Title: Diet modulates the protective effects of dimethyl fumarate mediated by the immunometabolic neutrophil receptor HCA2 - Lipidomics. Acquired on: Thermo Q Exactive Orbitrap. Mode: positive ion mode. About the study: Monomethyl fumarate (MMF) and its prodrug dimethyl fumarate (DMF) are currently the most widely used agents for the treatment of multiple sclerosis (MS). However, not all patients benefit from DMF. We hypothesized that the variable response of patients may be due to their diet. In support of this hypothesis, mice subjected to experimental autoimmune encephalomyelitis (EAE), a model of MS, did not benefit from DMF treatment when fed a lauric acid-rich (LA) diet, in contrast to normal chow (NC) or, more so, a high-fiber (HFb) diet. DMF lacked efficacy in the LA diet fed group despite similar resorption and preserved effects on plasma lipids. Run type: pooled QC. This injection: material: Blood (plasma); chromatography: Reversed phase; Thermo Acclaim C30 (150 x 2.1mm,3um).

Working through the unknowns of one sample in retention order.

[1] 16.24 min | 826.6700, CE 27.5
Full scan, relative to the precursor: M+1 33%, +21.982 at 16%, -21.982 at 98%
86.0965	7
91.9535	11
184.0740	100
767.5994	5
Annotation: Likely formula C48H92NO7P ([M+H]+, ion C48H93NO7P+). Likely class: Glycerophospholipids. A better scan would help confirm this. Confidence 0.81.
Annotated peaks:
m/z 767.5994 C45H84O7P+ (C3H9N lost)
m/z 184.0740 C5H15NO4P+
m/z 86.0965 C5H12N+

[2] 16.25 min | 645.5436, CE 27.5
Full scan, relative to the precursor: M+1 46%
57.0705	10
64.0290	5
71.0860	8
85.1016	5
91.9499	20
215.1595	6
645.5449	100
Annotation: Low-mass fragments fit 85.1016 C6H13+, 71.0860 C5H11+, 57.0705 C4H9+. Formula: undetermined. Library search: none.

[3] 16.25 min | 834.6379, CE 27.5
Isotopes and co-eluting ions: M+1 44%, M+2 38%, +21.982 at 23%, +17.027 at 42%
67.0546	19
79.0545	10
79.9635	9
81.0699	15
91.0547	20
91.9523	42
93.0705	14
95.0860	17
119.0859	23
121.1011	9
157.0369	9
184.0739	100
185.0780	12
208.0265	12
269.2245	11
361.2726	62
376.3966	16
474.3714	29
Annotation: Tentative composition C49H89NO7P+. Confidence 0.67.
Annotated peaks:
m/z 474.3714 C26H53NO4P+
m/z 376.3966 C26H50N+
m/z 361.2726 C23H37O3+
m/z 184.0739 C5H15NO4P+
m/z 121.1011 C9H13+
m/z 119.0859 C9H11+
m/z 95.0860 C7H11+
m/z 93.0705 C7H9+
m/z 91.0547 C7H7+
m/z 81.0699 C6H9+
m/z 79.0545 C6H7+
m/z 67.0546 C5H7+

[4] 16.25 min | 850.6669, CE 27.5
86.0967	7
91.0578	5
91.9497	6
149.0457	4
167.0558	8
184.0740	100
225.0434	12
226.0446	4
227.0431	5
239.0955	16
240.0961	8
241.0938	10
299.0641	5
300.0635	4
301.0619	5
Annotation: Tentatively the lipid PC O-42:5 (C50H92NO7P, [M+H]+). Confidence 0.67. The spectrum may be mixed.
Annotated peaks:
m/z 301.0619 C16H14O4P+
m/z 300.0635 C12H15NO6P+
m/z 239.0955 C15H13NO2+•
m/z 225.0434 C13H7NO3+•
m/z 184.0740 C5H15NO4P+
m/z 86.0967 C5H12N+

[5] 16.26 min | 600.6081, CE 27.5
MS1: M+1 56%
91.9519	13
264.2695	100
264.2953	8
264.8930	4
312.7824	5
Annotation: Tentatively the lipid Cer 41:1;O2 (C41H81NO3, [M+H-2H2O]+). This ion alone may not settle the call. Confidence 0.56.
Annotated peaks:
m/z 264.2695 C18H34N+

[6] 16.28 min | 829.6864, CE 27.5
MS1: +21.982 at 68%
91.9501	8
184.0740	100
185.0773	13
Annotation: Probably PC O-40:2, C48H94NO7P, as [M+H]+. What was isolated is the M+1 isotope of that ion. Confidence 0.79.

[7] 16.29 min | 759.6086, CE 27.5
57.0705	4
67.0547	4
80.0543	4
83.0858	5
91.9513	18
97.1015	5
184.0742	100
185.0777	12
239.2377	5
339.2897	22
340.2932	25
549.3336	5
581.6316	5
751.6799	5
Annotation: Tentative composition C43H85NO7P+. The spectrum may be mixed.

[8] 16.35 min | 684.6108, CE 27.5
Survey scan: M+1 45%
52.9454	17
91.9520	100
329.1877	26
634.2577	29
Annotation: Tentative composition C41H82NO6+. A better scan would help confirm this. Much of the strong signal is not assigned to this ion.

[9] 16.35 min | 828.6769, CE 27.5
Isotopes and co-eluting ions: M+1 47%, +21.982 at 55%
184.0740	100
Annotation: Likely formula C48H94NO7P ([M+H]+, ion C48H95NO7P+). Confidence 0.85.
Annotated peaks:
m/z 184.0740 C5H15NO4P+

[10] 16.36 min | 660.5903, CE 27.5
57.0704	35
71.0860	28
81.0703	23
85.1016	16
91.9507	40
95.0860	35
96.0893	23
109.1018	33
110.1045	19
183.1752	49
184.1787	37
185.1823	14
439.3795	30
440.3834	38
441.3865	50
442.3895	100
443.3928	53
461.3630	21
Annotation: Low-mass fragments fit 109.1018 C8H13+, 95.0860 C7H11+, 85.1016 C6H13+, 81.0703 C6H9+, 71.0860 C5H11+, 57.0704 C4H9+. Formula: undetermined. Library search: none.

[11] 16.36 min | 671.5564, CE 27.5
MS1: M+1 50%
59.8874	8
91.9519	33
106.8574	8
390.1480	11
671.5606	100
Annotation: Reads as inorganic or metal-containing ion. Confidence 0.65.

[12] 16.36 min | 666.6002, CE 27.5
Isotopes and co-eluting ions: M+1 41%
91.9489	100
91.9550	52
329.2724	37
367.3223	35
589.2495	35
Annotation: Tentative composition C41H80NO5+. A better scan would help confirm this. Much of the strong signal is not assigned to this ion.

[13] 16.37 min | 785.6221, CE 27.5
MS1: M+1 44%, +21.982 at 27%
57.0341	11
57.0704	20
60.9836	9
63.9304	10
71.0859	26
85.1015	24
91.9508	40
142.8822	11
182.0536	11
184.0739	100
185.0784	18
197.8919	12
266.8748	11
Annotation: Low-mass fragments fit 85.1015 C6H13+, 71.0859 C5H11+, 57.0704 C4H9+, 57.0341 C3H5O+. Formula: undetermined. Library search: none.

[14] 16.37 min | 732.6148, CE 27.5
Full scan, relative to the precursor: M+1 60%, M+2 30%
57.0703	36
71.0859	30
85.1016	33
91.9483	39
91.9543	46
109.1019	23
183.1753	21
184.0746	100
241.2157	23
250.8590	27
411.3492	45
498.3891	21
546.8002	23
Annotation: Low-mass fragments fit 109.1019 C8H13+, 85.1016 C6H13+, 71.0859 C5H11+, 57.0703 C4H9+. Formula: undetermined. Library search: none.

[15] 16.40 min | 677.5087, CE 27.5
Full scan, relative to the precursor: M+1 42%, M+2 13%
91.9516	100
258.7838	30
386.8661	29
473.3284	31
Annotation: Ion formula C39H74KO6+; adduct and structure open. This ion alone may not settle the call. Much of the strong signal is not assigned to this ion.

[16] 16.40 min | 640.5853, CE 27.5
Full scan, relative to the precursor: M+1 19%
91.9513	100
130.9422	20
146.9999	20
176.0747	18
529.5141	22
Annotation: Reads as inorganic or metal-containing ion. Confidence 0.65.

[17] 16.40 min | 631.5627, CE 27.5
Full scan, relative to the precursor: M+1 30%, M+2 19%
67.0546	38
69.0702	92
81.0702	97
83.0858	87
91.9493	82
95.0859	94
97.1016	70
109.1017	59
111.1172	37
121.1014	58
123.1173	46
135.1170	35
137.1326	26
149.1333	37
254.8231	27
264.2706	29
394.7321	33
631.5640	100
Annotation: Tentative composition C41H75O4+.
Annotated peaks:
m/z 631.5640 C41H75O4+ precursor
m/z 149.1333 C11H17+
m/z 137.1326 C10H17+
m/z 135.1170 C10H15+
m/z 123.1173 C9H15+
m/z 121.1014 C9H13+
m/z 111.1172 C8H15+
m/z 109.1017 C8H13+
m/z 97.1016 C7H13+
m/z 95.0859 C7H11+
m/z 83.0858 C6H11+
m/z 81.0702 C6H9+
m/z 69.0702 C5H9+
m/z 67.0546 C5H7+

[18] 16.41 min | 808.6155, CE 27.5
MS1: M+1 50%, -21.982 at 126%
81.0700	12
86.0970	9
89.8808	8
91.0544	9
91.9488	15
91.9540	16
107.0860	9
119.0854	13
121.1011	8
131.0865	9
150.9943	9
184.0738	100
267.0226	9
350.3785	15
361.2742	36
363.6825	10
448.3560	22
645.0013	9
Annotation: Tentative composition C47H87NO7P+. Confidence 0.61.
Annotated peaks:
m/z 448.3560 C24H51NO4P+
m/z 361.2742 C23H37O3+
m/z 350.3785 C24H48N+
m/z 184.0738 C5H15NO4P+
m/z 131.0865 C10H11+
m/z 121.1011 C9H13+
m/z 119.0854 C9H11+
m/z 107.0860 C8H11+
m/z 91.0544 C7H7+
m/z 86.0970 C5H12N+
m/z 81.0700 C6H9+

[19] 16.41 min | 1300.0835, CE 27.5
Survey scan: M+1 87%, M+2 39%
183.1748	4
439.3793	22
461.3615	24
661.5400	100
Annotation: Tentative composition C78H148NaO12+. Much of the strong signal is not assigned to this ion.

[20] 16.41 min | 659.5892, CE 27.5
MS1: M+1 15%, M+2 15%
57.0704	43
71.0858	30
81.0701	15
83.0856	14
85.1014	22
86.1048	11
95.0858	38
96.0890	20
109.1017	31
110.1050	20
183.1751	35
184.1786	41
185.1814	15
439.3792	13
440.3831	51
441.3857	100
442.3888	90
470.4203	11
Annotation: Low-mass fragments fit 109.1017 C8H13+, 95.0858 C7H11+, 85.1014 C6H13+, 83.0856 C6H11+, 81.0701 C6H9+, 71.0858 C5H11+, 57.0704 C4H9+. Formula: undetermined. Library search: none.

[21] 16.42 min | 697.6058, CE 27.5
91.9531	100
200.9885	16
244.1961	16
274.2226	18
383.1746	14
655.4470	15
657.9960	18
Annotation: Tentative composition C41H81N2O6+. This ion alone may not settle the call. Much of the strong signal is not assigned to this ion.

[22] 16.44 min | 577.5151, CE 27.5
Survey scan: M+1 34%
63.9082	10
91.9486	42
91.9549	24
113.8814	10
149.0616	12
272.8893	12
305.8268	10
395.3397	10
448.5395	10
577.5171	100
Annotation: Reads as inorganic or metal-containing ion. Confidence 0.65.

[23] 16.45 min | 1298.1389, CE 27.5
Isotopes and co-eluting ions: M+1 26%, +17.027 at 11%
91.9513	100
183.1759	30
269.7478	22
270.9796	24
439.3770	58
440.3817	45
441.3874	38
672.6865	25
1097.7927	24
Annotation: Tentative composition C82H153O10+. This ion alone may not settle the call. Much of the strong signal is not assigned to this ion.

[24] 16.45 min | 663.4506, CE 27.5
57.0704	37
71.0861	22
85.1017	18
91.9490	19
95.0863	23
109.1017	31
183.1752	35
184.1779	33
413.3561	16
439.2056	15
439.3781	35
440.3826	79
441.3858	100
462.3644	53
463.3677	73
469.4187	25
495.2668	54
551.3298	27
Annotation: [M+H]+ of C42H63O4P; best candidate, uncertain: Tris(2,4-di-tert-butylphenyl)phosphate, CC(C)(C)c1ccc(OP(=O)(Oc2ccc(C(C)(C)C)cc2C(C)(C)C)Oc2ccc(C(C)(C)C)cc2C(C)(C)C)c(C(C)(C)C)c1. A better scan would help confirm this. Confidence 0.64. The spectrum may be mixed.
Annotated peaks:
m/z 551.3298 C34H48O4P+ (C8H16 lost)
m/z 495.2668 C30H40O4P+ (C12H24 lost)
m/z 439.2056 C26H32O4P+
m/z 183.1752 C12H23O+
m/z 109.1017 C8H13+
m/z 95.0863 C7H11+
m/z 85.1017 C6H13+
m/z 71.0861 C5H11+
m/z 57.0704 C4H9+
Chance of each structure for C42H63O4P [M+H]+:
Tris(2,4-di-tert-butylphenyl)phosphate, CC(C)(C)c1ccc(OP(=O)(Oc2ccc(C(C)(C)C)cc2C(C)(C)C)Oc2ccc(C(C)(C)C)cc2C(C)(C)C)c(C(C)(C)C)c1, p=64%
tris(3,5-ditert-butylphenyl) phosphate, CC(C)(C)c1cc(OP(=O)(Oc2cc(C(C)(C)C)cc(C(C)(C)C)c2)Oc2cc(C(C)(C)C)cc(C(C)(C)C)c2)cc(C(C)(C)C)c1, p=6%
something else, p=30%

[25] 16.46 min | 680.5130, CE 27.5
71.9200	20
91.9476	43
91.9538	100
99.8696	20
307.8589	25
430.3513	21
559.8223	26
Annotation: Reads as inorganic or metal-containing ion. Confidence 0.65.
